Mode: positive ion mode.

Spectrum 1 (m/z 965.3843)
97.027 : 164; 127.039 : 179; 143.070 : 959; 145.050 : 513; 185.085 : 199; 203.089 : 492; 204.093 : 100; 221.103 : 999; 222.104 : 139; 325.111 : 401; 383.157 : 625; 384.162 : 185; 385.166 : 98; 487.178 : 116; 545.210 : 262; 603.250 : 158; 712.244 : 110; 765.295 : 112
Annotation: Tentative composition C38H58N10NaO18+. This ion alone may not settle the call. Confidence 0.60. tR 2.2 min.
Assigned peaks: 127.039: C6H7O3+; 143.070: C7H11O3+

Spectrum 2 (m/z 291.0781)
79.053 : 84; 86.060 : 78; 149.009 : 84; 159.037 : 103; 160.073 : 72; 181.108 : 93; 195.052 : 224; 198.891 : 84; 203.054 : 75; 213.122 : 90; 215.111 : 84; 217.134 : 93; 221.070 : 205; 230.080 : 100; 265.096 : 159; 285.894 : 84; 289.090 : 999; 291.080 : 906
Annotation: By mass alone: 86.060 C4H8NO+, 79.053 C6H7+. tR 2.1 min.

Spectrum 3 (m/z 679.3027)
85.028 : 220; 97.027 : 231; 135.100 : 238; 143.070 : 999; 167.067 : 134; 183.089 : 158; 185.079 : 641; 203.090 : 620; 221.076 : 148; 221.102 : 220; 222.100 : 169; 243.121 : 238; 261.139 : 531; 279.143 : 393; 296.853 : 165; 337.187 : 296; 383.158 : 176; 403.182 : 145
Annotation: Tentative composition C27H51O19+. This scan alone may not settle the call. tR 2.2 min.

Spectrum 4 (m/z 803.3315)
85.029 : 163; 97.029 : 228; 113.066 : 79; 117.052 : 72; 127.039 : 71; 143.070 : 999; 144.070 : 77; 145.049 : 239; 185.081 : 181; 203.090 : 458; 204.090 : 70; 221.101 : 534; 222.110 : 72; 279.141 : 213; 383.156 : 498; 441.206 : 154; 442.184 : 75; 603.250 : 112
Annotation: By mass alone: 127.039 C6H7O3+, 97.029 C5H5O2+. tR 2.2 min.

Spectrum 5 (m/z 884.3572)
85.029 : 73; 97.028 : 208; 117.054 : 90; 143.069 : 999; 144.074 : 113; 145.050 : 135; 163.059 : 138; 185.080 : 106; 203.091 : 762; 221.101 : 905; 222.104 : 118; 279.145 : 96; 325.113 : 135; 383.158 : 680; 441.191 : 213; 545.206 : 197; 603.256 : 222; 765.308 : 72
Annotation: By mass alone: 117.054 C5H9O3+, 85.029 C4H5O2+. tR 2.2 min.

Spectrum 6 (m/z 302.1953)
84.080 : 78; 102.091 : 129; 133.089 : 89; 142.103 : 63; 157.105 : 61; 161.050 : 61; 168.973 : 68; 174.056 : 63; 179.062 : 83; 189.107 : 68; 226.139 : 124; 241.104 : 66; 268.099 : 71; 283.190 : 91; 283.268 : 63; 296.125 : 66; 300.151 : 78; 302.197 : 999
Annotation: Tentative composition C15H28NO5+. This scan alone may not settle the call. tR 2.0 min.

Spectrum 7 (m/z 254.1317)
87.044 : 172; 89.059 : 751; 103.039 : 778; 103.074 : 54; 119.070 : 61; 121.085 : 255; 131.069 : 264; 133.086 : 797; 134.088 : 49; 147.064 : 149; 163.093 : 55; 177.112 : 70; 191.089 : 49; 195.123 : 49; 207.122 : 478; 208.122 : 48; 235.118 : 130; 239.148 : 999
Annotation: Unknown. tR 2.1 min.

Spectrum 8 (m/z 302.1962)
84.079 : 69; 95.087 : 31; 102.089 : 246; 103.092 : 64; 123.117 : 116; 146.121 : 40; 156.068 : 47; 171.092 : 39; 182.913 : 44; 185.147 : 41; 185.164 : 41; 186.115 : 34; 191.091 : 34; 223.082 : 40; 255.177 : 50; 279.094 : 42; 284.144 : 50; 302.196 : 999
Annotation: Tentative composition C15H28NO5+. This scan alone may not settle the call. tR 2.0 min.

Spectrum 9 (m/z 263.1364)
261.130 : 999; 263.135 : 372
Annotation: Tentative composition C12H20N2NaO3+. This ion alone may not settle the call. tR 2.1 min.

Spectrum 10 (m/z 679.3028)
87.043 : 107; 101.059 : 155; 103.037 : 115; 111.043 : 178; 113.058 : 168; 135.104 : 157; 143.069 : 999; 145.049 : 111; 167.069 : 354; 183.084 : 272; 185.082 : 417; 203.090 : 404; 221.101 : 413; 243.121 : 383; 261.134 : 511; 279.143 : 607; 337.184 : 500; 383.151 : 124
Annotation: Ion C27H51O19+, likely [M+H]+ of C27H50O19; structure open. This scan alone may not settle the call. Confidence 0.77. tR 2.2 min.
Assigned peaks: 87.043: C4H7O2+; 101.059: C5H9O2+; 143.069: C7H11O3+; 145.049: C6H9O4+; 203.090: C9H15O5+; 221.101: C9H17O6+; 261.134: C12H21O6+; 279.143: C12H23O7+; 337.184: C15H29O8+

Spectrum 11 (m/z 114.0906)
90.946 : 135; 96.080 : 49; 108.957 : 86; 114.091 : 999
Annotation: Ion C6H12NO+, likely [M+H]+ of C6H11NO; structure open. tR 1.8 min.

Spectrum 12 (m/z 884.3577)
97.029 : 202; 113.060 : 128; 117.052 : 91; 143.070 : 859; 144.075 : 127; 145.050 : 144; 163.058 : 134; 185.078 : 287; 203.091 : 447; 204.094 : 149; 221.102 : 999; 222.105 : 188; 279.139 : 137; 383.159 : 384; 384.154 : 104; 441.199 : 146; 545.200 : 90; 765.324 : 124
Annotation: By mass alone: 113.060 C6H9O2+, 97.029 C5H5O2+. tR 2.1 min.

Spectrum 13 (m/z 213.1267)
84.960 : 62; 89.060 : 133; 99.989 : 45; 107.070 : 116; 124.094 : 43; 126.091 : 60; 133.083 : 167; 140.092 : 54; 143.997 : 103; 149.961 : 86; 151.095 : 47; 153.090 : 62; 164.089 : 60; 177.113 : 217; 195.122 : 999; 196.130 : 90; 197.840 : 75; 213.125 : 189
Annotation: By mass alone: 107.070 C4H11O3+. tR 1.5 min.

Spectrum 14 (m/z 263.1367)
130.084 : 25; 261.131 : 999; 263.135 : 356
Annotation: Tentative composition C12H20N2NaO3+. This ion alone may not settle the call. tR 2.1 min.

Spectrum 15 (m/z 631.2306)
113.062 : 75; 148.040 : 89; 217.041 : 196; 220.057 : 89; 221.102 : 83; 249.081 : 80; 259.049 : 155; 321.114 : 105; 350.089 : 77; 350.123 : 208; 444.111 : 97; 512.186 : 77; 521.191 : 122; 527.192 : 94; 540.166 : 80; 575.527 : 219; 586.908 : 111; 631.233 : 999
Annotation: Precursor loses C3H9NO2 to 540.166. tR 2.2 min.

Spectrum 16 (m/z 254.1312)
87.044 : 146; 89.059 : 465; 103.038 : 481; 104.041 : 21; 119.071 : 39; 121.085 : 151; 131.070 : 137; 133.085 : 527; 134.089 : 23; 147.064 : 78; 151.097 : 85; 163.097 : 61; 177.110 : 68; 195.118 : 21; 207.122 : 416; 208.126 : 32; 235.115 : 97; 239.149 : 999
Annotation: No annotation. tR 2.1 min.

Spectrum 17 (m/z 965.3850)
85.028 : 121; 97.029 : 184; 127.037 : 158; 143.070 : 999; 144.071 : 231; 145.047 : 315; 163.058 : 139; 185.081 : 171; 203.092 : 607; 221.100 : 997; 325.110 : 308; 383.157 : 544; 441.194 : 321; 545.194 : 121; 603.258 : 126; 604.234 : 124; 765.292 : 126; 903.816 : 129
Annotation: By mass alone: 97.029 C5H5O2+, 85.028 C4H5O2+. tR 2.1 min.

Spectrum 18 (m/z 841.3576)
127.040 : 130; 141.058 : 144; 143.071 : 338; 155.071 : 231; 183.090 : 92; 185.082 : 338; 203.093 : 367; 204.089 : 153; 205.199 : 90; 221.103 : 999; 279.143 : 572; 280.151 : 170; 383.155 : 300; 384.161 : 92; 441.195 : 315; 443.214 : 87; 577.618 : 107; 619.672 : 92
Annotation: By mass alone: 155.071 C8H11O3+, 143.071 C7H11O3+, 127.040 C6H7O3+. tR 2.0 min.

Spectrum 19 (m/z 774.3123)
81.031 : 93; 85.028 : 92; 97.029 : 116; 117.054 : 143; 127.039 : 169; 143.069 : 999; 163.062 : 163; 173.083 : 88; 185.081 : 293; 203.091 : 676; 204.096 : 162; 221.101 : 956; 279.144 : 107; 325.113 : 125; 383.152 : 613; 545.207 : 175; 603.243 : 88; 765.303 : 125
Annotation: By mass alone: 127.039 C6H7O3+, 117.054 C5H9O3+, 97.029 C5H5O2+, 85.028 C4H5O2+. tR 2.0 min.

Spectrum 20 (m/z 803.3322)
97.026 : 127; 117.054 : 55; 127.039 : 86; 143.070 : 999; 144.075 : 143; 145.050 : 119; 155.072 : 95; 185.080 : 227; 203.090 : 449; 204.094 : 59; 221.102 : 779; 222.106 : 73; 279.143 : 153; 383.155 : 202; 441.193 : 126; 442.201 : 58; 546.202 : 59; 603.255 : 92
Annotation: By mass alone: 127.039 C6H7O3+, 117.054 C5H9O3+. tR 2.2 min.

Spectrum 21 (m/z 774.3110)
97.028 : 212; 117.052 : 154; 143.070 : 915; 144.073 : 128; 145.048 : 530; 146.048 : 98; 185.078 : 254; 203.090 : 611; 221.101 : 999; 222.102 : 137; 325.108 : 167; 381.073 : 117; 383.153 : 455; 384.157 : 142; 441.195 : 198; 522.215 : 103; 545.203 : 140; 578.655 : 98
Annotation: By mass alone: 143.070 C7H11O3+. tR 2.0 min.

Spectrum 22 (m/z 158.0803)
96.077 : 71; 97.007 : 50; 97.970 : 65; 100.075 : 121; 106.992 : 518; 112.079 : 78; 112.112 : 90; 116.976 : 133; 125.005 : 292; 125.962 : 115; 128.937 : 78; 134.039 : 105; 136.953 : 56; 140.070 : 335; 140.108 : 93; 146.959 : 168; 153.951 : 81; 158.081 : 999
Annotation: Tentative composition C7H12NO3+. This scan alone may not settle the call. tR 0.9 min.

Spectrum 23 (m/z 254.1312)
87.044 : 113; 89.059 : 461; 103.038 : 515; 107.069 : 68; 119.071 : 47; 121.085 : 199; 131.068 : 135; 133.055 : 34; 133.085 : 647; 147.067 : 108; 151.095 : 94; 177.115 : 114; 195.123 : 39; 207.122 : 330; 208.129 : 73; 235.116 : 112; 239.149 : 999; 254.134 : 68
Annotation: Unassigned. tR 2.1 min.

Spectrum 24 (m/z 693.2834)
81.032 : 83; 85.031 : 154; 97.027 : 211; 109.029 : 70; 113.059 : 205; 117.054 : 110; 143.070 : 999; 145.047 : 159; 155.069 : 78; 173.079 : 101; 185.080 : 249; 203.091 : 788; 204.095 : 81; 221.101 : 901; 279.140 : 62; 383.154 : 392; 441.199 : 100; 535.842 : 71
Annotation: By mass alone: 143.070 C7H11O3+, 117.054 C5H9O3+. tR 2.1 min.

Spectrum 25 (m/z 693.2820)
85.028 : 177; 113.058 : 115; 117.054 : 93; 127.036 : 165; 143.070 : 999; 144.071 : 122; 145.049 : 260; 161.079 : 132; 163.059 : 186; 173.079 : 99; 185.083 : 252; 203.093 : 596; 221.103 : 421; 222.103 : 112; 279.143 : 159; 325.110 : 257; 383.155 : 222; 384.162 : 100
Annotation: By mass alone: 117.054 C5H9O3+, 85.028 C4H5O2+. tR 2.1 min.

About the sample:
Sample origin: Homo sapiens
MS platform: maXis impact HD
Method: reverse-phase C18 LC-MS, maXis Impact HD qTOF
Extract: 90% ethanol-water
Material: stool (fecal swab)
Project: American Gut Phase 1 - Metabolomics
